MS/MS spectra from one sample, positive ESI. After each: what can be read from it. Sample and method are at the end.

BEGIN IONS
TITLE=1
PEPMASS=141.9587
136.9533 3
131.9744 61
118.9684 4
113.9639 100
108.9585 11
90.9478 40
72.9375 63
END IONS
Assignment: Likely inorganic or metal-containing ion. Confidence 0.80. Eluted at 0.5 min.

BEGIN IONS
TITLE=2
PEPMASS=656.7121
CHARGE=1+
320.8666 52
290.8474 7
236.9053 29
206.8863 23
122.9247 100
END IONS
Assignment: Likely inorganic or metal-containing ion. Confidence 0.80. Eluted at 0.9 min.

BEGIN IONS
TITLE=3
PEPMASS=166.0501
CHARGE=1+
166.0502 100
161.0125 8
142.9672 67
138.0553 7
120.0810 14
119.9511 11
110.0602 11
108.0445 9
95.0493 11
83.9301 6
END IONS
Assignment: C8H8NO3+; most likely C8H7NO3 as [M+H]+. No structure assigned. Eluted at 0.6 min.

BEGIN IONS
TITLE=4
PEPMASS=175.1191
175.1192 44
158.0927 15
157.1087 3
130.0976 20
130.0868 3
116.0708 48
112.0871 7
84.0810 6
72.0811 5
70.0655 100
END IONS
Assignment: [M+H]+ of C6H14N4O2, probably Arginine, NC(N)=NCCCC(N)C(=O)O. Likely class: Carboxylic acids and derivatives. Confidence 0.84. Eluted at 1.3 min.
Assigned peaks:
175.1192 precursor
158.0927 C6H12N3O2+ loss of NH3
130.0976 C5H12N3O+ loss of CH3NO
116.0708 C5H10NO2+ (piece *CCCC(N)C(=O)O)
112.0871 C5H10N3+ loss of CH5NO2
84.0810 C5H10N+ loss of CH5N3O2
72.0811 C4H10N+
70.0655 C4H8N+
Structure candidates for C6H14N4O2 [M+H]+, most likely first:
Arginine, NC(N)=NCCCC(N)C(=O)O (0.84)
other (0.16)

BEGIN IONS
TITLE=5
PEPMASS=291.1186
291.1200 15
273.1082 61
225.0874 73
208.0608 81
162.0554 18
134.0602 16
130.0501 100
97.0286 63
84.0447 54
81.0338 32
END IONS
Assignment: C11H19N2O7+; most likely C11H18N2O7 as [M+H]+. No structure assigned. Likely class: Carboxylic acids and derivatives. Confidence 0.75. Eluted at 1.3 min.
Assigned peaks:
291.1200 precursor
273.1082 C11H17N2O6+ loss of H2O
225.0874 C10H13N2O4+ loss of CH6O3
208.0608 C10H10NO4+ loss of CH9NO3
162.0554 C9H8NO2+
134.0602 C8H8NO+
130.0501 C5H8NO3+
97.0286 C5H5O2+
84.0447 C4H6NO+
81.0338 C5H5O+
Structure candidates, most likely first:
Chrysopine, NC(=O)CCC1NCC2(OCC(O)C(O)C2O)OC1=O as [M+H]+ (0.25)
NC(=O)CCC(NCC(=O)C(O)C(O)C(O)CO)C(=O)O as [M+H-H2O]+ (0.21)
other (0.54)

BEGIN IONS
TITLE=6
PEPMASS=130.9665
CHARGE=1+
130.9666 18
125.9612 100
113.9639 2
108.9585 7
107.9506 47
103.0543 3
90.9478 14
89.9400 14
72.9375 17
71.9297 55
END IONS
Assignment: Likely inorganic or metal-containing ion. Confidence 0.80. Eluted at 0.5 min.

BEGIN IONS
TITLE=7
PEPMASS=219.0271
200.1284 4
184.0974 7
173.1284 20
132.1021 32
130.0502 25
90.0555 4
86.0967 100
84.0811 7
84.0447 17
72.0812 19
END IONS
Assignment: Low-mass fragments fit 130.0502 C5H8NO3+, 84.0447 C4H6NO+. Eluted at 1.4 min.

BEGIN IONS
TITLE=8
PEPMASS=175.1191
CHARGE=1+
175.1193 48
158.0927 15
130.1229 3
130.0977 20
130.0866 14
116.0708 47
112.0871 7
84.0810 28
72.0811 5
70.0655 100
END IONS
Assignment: [M+H]+ of C6H14N4O2, probably Arginine, NC(N)=NCCCC(N)C(=O)O. Likely class: Carboxylic acids and derivatives. Confidence 0.83. Eluted at 0.9 min.
Assigned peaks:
175.1193 precursor
158.0927 C6H12N3O2+ loss of NH3
130.0977 C5H12N3O+ loss of CH3NO
116.0708 C5H10NO2+ (piece *CCCC(N)C(=O)O)
112.0871 C5H10N3+ loss of CH5NO2
84.0810 C5H10N+ loss of CH5N3O2
72.0811 C4H10N+
70.0655 C4H8N+
Structure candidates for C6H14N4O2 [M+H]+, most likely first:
Arginine, NC(N)=NCCCC(N)C(=O)O (0.83)
other (0.17)

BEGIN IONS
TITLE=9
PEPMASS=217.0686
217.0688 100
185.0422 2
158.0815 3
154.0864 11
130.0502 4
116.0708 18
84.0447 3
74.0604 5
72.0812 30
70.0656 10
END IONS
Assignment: Low-mass fragments fit 84.0447 C4H6NO+, 74.0604 C3H8NO+, 70.0656 C4H8N+. Eluted at 1.3 min.

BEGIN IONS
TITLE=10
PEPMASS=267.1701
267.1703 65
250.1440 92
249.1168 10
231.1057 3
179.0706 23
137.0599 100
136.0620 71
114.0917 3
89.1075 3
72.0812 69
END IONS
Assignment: Tentatively COc1cc(CCC(=O)NCCCCN)ccc1O or a related isomer (C14H22N2O3, [M+H]+). Likely class: Phenols. Confidence 0.53. Eluted at 1.4 min.
Assigned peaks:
267.1703 precursor
250.1440 C14H20NO3+ loss of NH3
179.0706 C10H11O3+ loss of C4H12N2
137.0599 C8H9O2+
72.0812 C4H10N+
Structure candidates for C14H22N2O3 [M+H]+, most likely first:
COc1cc(CCC(=O)NCCCCN)ccc1O (0.44)
other (0.56)

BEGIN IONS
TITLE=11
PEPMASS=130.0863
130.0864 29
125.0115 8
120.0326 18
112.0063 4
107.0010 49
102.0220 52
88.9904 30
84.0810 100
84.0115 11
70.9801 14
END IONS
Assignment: The ion is C6H12NO2+. Possibly formed in the source. Much of the strong signal is not assigned to this ion. Eluted at 0.8 min.

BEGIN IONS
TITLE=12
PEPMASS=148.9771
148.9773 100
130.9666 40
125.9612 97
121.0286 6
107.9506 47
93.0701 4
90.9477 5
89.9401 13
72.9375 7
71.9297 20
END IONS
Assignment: Likely iron adduct ion: FeC2H7NO3+. Confidence 0.97. Eluted at 0.7 min.

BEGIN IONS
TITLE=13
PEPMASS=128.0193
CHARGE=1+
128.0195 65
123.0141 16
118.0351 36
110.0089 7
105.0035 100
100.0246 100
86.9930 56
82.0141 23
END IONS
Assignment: Likely magnesium adduct ion: MgC3H6NO3+. Confidence 0.73. Eluted at 0.9 min.

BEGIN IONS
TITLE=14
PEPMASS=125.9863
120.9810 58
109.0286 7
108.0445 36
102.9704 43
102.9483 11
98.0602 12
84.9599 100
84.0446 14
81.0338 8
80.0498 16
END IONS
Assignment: Likely calcium adduct ion: CaC3H4NO2+. Confidence 0.65. Eluted at 0.8 min.

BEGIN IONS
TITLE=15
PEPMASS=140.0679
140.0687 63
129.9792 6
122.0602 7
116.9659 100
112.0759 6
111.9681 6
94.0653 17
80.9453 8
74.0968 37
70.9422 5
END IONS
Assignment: Likely inorganic or metal-containing ion. This scan alone may not settle the call. Confidence 0.76. Eluted at 0.8 min.

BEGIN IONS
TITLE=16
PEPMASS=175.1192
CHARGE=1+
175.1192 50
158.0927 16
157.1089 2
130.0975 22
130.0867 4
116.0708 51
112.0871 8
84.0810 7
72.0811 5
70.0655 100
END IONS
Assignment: [M+H]+ of C6H14N4O2, probably Arginine, NC(N)=NCCCC(N)C(=O)O. Likely class: Carboxylic acids and derivatives. Confidence 0.84. Eluted at 1.0 min.
Assigned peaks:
175.1192 precursor
158.0927 C6H12N3O2+ loss of NH3
130.0975 C5H12N3O+ loss of CH3NO
116.0708 C5H10NO2+ (piece *CCCC(N)C(=O)O)
112.0871 C5H10N3+ loss of CH5NO2
84.0810 C5H10N+ loss of CH5N3O2
72.0811 C4H10N+
70.0655 C4H8N+
Structure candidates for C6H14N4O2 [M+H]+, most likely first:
Arginine, NC(N)=NCCCC(N)C(=O)O (0.84)
other (0.16)

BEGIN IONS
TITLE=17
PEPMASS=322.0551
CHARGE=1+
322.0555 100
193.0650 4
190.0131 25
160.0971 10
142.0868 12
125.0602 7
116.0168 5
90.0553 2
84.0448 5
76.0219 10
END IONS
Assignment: Tentatively Guanosine, Nc1nc2c(ncn2C2OC(CO)C(O)C2O)c(=O)[nH]1 or a related isomer (C10H13N5O5, [M+K]+). This ion alone may not settle the call. Confidence 0.67. Eluted at 1.4 min.
Assigned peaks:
322.0555 precursor
190.0131 C5H5KN5O+
142.0868 C7H12NO2+
125.0602 C7H9O2+
90.0553 C3H8NO2+
84.0448 C4H6NO+

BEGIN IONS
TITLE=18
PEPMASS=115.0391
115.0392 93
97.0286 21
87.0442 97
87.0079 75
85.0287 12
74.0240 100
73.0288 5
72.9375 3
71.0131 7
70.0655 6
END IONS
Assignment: C5H7O3+; most likely C5H6O3 as [M+H]+. No structure assigned. Confidence 0.86. Eluted at 1.5 min.
Assigned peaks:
115.0392 precursor
97.0286 C5H5O2+ loss of H2O
87.0442 C4H7O2+ loss of CO
87.0079 C3H3O3+ loss of C2H4
85.0287 C4H5O2+ loss of CH2O
73.0288 C3H5O2+ loss of C2H2O
71.0131 C3H3O2+ loss of C2H4O
Structure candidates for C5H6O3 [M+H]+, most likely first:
2,3-dihydro-1,4-dioxepin-5-one, O=C1C=COCCO1 (0.13)
2H-pyran-4,5-diol, OC1=CCOC=C1O (0.03)
other (0.84)

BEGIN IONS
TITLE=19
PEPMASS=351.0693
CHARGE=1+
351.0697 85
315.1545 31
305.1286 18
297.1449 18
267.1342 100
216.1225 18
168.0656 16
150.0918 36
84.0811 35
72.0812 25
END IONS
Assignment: Low-mass fragments fit 150.0918 C9H12NO+, 84.0811 C5H10N+, 72.0812 C4H10N+. Eluted at 1.2 min.

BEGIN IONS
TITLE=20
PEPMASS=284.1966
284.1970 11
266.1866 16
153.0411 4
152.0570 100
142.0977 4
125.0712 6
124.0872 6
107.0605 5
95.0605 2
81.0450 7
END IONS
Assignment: The ion is C14H26N3O3+. This scan alone may not settle the call. Eluted at 1.2 min.

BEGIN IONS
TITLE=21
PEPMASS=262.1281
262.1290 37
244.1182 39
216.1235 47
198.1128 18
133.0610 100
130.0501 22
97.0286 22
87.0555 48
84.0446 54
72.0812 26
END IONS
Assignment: C11H20NO6+; most likely C11H19NO6 as [M+H]+. No structure assigned. This scan alone may not settle the call. Confidence 0.76. Eluted at 1.5 min.
Assigned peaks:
262.1290 precursor
244.1182 C11H18NO5+ loss of H2O
216.1235 C10H18NO4+ loss of CH2O2
198.1128 C10H16NO3+ loss of CH2O2 + H2O
130.0501 C5H8NO3+
97.0286 C5H5O2+
84.0446 C4H6NO+
72.0812 C4H10N+

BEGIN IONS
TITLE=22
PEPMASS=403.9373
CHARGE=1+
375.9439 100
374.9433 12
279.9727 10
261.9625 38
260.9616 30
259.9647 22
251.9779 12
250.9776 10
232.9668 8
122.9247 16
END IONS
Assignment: Likely inorganic or metal-containing ion. Confidence 0.80. Eluted at 0.9 min.

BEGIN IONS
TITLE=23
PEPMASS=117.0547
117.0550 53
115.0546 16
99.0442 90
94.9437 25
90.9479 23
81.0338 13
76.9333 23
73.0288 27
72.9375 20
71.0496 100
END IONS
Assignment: C5H9O3+; most likely C5H8O3 as [M+H]+. No structure assigned. Confidence 0.73. Eluted at 0.6 min.
Assigned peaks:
117.0550 precursor
99.0442 C5H7O2+ loss of H2O
81.0338 C5H5O+ loss of 2 H2O
73.0288 C3H5O2+ loss of C2H4O
71.0496 C4H7O+ loss of CH2O2

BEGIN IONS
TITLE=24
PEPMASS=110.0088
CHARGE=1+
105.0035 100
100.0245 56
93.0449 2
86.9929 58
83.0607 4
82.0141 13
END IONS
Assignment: Likely magnesium adduct ion: MgC3H4NO2+. Confidence 0.96. Eluted at 0.9 min.

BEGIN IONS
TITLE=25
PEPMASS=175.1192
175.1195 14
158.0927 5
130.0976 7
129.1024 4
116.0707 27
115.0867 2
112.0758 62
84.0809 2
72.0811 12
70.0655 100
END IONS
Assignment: The ion is C6H15N4O2+. This scan alone may not settle the call. Confidence 0.98. Eluted at 1.2 min.
Assigned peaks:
175.1195 precursor
158.0927 C6H12N3O2+ loss of NH3
130.0976 C5H12N3O+ loss of CH3NO
116.0707 C5H10NO2+ loss of CH5N3
72.0811 C4H10N+
70.0655 C4H8N+

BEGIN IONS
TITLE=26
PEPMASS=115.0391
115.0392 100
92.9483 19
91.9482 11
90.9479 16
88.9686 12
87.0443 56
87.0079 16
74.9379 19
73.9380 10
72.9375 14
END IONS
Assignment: C5H7O3+; most likely C5H6O3 as [M+H]+. No structure assigned. Eluted at 0.8 min.

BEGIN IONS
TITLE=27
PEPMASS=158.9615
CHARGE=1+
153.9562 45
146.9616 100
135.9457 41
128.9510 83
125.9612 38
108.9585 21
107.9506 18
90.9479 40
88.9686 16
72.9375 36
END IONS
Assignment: Likely inorganic or metal-containing ion. Confidence 0.80. Eluted at 0.5 min.

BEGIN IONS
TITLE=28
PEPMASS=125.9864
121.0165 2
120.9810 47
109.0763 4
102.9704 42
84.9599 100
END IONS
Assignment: Likely calcium adduct ion: CaC3H4NO2+. Confidence 0.65. Eluted at 0.9 min.

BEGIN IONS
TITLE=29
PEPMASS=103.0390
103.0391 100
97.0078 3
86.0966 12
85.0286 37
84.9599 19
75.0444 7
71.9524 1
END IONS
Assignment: Mass differences fit H2O to 85.0286, CO to 75.0444. Low-mass fragments fit 85.0286 C4H5O2+, 75.0444 C3H7O2+. Eluted at 0.7 min.

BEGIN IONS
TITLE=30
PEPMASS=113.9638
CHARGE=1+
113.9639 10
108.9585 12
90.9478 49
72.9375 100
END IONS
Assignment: Likely iron adduct ion: FeC2H4NO+. Confidence 0.97. Eluted at 0.5 min.

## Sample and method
Study organism: Solanum lycopersicum
MS platform: Q Exactive
Sample: extract: methanol-water (1:1); method: Scherzo column, positive ESI, Q Exactive
Dataset: Tomato Endophyte Positive Mode
